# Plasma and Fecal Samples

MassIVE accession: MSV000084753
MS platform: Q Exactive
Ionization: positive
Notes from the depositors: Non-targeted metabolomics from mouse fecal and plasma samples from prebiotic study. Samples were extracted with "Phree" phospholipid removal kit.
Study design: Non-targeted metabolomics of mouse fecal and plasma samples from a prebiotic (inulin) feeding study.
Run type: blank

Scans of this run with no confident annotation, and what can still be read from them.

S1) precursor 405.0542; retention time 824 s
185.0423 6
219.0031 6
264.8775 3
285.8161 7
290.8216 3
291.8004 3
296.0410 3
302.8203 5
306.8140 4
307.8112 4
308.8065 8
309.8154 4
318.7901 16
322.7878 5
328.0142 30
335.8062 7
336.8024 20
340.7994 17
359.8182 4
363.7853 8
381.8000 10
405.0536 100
Reads as inorganic or metal-containing ion.

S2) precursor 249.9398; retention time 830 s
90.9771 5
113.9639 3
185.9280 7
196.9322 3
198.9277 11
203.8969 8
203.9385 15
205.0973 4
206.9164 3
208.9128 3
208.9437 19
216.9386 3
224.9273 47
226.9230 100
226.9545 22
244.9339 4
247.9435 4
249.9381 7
Reads as inorganic or metal-containing ion.

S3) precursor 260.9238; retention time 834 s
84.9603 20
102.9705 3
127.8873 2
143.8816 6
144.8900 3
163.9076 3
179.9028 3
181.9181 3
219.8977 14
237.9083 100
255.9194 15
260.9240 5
Reads as inorganic or metal-containing ion.
